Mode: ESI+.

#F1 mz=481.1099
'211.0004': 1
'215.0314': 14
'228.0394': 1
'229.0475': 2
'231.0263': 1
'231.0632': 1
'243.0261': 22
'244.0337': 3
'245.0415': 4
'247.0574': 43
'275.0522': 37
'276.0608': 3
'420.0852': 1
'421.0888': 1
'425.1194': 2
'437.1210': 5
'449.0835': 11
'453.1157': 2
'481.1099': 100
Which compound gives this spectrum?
Mass differences fit CO2 to 437.1210. Ion C23H22NaO10+, likely [M+Na]+ of C23H22O10; structure open. Retention 311 s.

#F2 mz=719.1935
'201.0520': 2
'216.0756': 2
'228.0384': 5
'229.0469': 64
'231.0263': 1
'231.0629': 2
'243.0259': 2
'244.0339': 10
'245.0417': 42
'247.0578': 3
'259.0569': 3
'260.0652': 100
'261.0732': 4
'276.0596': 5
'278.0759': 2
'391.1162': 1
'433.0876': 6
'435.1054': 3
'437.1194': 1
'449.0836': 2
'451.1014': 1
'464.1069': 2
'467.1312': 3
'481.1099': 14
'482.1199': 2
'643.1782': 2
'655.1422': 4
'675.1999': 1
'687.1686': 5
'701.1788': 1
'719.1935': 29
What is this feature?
Ion C35H36NaO15+, likely [M+Na]+ of C35H36O15; structure open. Another ion of the same compound would help confirm this. Retention 312 s.

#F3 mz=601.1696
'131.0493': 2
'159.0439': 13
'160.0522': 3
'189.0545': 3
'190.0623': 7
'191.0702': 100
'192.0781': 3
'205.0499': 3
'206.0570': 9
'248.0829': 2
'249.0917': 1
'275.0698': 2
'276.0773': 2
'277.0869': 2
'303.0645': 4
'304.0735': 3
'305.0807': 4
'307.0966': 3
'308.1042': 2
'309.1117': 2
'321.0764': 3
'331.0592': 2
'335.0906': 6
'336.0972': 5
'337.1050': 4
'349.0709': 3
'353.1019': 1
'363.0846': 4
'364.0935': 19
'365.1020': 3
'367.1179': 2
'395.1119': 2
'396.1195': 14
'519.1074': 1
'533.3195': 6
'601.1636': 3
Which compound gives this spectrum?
Best ion formula, uncertain: C33H29O11+. Another ion of the same compound would help confirm this. Retention 313 s.

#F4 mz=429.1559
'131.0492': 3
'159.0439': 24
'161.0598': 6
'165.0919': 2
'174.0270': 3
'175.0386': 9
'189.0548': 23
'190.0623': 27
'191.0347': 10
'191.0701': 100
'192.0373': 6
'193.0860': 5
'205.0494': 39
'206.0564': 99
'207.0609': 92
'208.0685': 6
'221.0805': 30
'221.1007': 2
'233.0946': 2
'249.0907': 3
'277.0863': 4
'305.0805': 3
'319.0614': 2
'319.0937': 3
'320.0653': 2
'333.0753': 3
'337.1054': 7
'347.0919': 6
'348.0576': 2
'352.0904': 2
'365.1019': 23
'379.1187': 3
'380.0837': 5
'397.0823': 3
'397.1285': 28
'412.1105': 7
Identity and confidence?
Ion C23H25O8+, likely [M+H]+ of C23H24O8; structure open. Retention 313 s.
Ranked candidates for C23H24O8 [M+H]+: 0.17 COC(=O)C=Cc1ccc(OCOc2ccc(C=CC(=O)OC)cc2OC)c(OC)c1; 0.07 COC(=O)C=Cc1cc(OC)c2c(c1)C(C(=O)OC)C(c1ccc(OC)c(OC)c1)O2; 0.76 something else

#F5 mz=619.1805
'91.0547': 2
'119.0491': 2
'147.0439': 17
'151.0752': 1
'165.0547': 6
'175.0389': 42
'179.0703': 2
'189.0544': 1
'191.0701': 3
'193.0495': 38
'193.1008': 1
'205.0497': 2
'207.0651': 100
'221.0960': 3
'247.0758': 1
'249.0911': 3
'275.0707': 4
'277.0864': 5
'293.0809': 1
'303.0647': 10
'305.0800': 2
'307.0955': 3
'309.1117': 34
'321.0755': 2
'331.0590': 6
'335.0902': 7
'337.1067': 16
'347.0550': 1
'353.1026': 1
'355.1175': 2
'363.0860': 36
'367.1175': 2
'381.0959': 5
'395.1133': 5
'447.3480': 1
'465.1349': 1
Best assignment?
Best ion formula, uncertain: C33H31O12+. Retention 314 s.

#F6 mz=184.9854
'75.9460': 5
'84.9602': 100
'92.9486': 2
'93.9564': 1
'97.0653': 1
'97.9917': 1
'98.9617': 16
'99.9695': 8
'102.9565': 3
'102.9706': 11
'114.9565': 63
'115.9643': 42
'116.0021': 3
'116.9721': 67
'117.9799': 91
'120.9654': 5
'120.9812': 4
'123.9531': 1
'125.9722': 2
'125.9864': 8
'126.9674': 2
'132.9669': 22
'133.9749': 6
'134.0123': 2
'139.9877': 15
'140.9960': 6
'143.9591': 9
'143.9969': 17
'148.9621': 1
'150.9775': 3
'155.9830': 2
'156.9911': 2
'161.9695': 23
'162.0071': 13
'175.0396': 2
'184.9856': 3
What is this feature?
Reads as inorganic or metal-containing ion. Retention 314 s.

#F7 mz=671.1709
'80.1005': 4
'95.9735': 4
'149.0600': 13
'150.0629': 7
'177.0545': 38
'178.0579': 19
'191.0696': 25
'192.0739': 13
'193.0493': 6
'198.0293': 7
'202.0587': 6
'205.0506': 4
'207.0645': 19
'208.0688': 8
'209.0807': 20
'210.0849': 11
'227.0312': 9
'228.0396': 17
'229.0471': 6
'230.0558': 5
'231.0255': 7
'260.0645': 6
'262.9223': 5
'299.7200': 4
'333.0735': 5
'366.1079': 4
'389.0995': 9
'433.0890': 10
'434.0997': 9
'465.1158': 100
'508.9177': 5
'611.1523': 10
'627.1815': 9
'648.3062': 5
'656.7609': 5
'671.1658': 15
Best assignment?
Mass differences fit C2H4O2 to 611.1523. Best ion formula, uncertain: C34H32NaO13+. A better scan would help confirm this. Retention 315 s.

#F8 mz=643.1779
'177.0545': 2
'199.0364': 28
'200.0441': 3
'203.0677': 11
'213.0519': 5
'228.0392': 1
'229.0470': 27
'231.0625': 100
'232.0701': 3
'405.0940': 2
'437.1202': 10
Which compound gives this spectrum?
Ion C33H32NaO12+, likely [M+Na]+ of C33H32O12; structure open. Retention 317 s.

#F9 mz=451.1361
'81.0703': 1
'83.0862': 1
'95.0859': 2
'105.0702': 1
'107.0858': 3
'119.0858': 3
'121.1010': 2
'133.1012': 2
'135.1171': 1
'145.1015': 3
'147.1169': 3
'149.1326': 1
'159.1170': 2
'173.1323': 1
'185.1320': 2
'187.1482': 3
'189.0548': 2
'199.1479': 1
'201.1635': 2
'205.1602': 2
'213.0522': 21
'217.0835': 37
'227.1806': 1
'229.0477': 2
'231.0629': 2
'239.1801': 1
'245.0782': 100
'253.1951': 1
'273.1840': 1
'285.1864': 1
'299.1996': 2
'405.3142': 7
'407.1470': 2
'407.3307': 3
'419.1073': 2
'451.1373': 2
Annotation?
Ion C23H24NaO8+, likely [M+Na]+ of C23H24O8; structure open. Retention 317 s.

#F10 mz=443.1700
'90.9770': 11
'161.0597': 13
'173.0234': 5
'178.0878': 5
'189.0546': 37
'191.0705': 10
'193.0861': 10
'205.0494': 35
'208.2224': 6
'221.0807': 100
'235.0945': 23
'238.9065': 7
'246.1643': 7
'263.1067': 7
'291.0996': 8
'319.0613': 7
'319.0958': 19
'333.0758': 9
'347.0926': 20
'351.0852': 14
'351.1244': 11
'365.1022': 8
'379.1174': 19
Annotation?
Best ion formula, uncertain: C24H27O8+. Retention 318 s.

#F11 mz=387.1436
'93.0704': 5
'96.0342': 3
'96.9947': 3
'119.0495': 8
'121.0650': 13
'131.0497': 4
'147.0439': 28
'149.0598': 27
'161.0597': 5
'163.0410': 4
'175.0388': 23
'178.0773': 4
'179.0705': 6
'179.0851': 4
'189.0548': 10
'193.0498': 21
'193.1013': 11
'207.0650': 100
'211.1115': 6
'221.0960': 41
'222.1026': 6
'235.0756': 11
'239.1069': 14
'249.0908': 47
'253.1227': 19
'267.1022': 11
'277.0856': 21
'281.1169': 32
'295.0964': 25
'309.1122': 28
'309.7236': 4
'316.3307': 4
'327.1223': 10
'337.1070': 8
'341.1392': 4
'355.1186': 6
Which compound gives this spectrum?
Best ion formula, uncertain: C21H23O7+. Retention 318 s.

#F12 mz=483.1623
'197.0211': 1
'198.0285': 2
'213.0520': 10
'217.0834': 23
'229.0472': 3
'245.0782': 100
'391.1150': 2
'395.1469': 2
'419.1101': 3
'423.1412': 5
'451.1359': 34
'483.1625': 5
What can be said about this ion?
Best ion formula, uncertain: C24H28NaO9+. Retention 321 s.
Ranked candidates for C24H28O9 [M+Na]+: 0.36 COC(=O)C=CC1=CC2C(=O)C(OC)(OC)C1C(C(=O)OC)C2c1ccc(OC)c(OC)c1; 0.64 something else

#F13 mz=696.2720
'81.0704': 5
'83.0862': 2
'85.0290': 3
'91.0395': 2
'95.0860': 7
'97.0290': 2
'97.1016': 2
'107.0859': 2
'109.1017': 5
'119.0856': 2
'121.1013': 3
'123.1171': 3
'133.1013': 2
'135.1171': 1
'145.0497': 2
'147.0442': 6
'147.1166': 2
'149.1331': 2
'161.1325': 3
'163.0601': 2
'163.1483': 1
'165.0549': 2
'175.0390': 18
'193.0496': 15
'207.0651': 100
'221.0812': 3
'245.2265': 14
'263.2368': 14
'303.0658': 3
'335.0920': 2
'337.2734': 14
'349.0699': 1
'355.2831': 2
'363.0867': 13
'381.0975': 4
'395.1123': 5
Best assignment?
By mass alone: 109.1017 C8H13+, 95.0860 C7H11+. No confident formula. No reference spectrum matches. Retention 322 s.

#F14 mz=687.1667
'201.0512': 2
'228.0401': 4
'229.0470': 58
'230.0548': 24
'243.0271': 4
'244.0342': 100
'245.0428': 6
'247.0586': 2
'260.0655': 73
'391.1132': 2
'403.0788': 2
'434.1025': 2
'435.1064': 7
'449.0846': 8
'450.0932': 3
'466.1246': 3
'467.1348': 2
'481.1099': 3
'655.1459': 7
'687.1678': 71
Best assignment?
Ion C34H32NaO14+, likely [M+Na]+ of C34H32O14; structure open. Retention 324 s.

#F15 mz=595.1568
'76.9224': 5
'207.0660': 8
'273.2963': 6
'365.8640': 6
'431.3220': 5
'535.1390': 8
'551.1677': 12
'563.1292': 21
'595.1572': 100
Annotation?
Mass differences fit CO2 to 551.1677. Best ion formula, uncertain: C32H28NaO10+. A better scan would help confirm this. Retention 324 s.

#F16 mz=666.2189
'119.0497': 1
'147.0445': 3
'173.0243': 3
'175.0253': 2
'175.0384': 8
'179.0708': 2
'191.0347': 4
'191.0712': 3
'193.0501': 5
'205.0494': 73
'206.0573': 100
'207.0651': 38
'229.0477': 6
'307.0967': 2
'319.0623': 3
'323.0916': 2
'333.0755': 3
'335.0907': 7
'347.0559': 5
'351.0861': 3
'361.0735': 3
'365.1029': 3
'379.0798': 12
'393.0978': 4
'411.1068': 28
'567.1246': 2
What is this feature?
Best ion formula, uncertain: C34H36NO13+. Another ion of the same compound would help confirm this. Retention 327 s.

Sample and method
Organism or sample type: Stachytarpheta cayennensis
Acquired on: Q Exactive
Preparation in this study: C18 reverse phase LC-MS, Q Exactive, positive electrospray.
Latitude and longitude as deposited: 21.63 N, 158.04 W
Material: plant
Extract: methanol-water (4:1)
Method: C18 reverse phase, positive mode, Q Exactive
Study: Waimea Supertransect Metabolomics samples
